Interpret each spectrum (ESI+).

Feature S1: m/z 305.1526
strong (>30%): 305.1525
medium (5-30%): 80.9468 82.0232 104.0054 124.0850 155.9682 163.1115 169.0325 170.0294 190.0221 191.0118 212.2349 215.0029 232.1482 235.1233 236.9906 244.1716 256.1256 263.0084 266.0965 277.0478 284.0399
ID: Best ion formula, uncertain: C16H22ClN4+. This scan alone may not settle the call. tR 614 s.

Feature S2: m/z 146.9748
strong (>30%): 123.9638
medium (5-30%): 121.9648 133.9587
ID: Reads as inorganic or metal-containing ion. Confidence 0.80. tR 617 s.

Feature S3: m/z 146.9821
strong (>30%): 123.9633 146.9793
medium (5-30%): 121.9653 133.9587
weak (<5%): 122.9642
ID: Reads as inorganic or metal-containing ion. Confidence 0.80. tR 619 s.

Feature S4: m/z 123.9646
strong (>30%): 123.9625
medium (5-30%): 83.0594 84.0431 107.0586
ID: Reads as inorganic or metal-containing ion. This scan alone may not settle the call. Confidence 0.54. tR 625 s.

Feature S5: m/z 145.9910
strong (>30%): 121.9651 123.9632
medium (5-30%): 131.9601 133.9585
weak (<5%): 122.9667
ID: Reads as inorganic or metal-containing ion. Confidence 0.80. tR 618 s.

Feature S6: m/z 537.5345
strong (>30%): 282.2780 [C18H36NO+] 299.3055 [C18H39N2O+] 537.5369 [precursor]
medium (5-30%): 281.2930 [C18H37N2+] 283.2790 300.3104 535.5656
weak (<5%): 162.9994 171.0470 190.0181 195.1588 254.0535 254.2402 256.2652 282.2299 327.0473 535.3301
ID: Tentatively N-[2-(hexadecanoylamino)ethyl]hexadecanamide, CCCCCCCCCCCCCCCC(=O)NCCNC(=O)CCCCCCCCCCCCCCC or a related isomer (C34H68N2O2, [M+H]+). Likely class: Fatty Acyls. This scan alone may not settle the call. Confidence 0.59. tR 626 s.
Structure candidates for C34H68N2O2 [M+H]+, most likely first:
- N-[2-(hexadecanoylamino)ethyl]hexadecanamide, CCCCCCCCCCCCCCCC(=O)NCCNC(=O)CCCCCCCCCCCCCCC 0.59
- other 0.41

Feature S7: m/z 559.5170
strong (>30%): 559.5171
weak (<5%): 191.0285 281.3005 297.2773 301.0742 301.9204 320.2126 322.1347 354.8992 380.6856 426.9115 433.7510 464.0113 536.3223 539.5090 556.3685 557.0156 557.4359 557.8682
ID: The ion is C34H68N2NaO2+. Another ion of the same compound would help confirm this. tR 625 s.

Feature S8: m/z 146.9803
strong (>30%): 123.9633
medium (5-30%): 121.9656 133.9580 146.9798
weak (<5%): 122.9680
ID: Reads as inorganic or metal-containing ion. Confidence 0.80. tR 626 s.

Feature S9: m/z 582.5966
strong (>30%): 282.2782 [C18H36NO+] 537.5314 [C34H69N2O2+ (loss of C2H7N)]
medium (5-30%): 106.9654 273.7328 276.0538 281.2965 283.2798 299.3063 [C18H39N2O+] 315.2561 445.2421 461.2769 464.2433 524.2446 524.2794 538.5435 539.5493 [C34H71N2O2+ (loss of C2H5N)] 550.3162 559.8599 563.5769 579.2934 580.3984 580.5377
ID: Tentatively N-[2-(hexadecanoylamino)ethyl]octadecanamide, CCCCCCCCCCCCCCCCCC(=O)NCCNC(=O)CCCCCCCCCCCCCCC or a related isomer (C36H72N2O2, [M+NH4]+). This scan alone may not settle the call. Confidence 0.65. tR 628 s.
Structure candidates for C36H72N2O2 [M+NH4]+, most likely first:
- N-[2-(hexadecanoylamino)ethyl]octadecanamide, CCCCCCCCCCCCCCCCCC(=O)NCCNC(=O)CCCCCCCCCCCCCCC 0.65
- other 0.35

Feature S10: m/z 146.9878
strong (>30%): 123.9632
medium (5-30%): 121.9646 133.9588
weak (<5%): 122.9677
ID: Reads as inorganic or metal-containing ion. Confidence 0.80. tR 626 s.

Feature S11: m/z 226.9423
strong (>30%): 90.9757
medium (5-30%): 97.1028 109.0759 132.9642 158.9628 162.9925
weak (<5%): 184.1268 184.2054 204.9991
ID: Reads as inorganic or metal-containing ion. This scan alone may not settle the call. Confidence 0.73. tR 626 s.

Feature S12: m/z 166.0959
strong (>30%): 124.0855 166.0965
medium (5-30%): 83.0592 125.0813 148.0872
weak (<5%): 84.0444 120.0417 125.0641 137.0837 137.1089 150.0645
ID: Losses from the precursor: C2H2O to 124.0855. Low-mass fragments fit 125.0813 C5H9N4+, 84.0444 C4H6NO+. tR 614 s.

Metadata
Acquired on: maXis
Study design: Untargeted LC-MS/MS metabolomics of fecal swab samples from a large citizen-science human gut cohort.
Run type: blank
Title: AmericanGut3K dataset
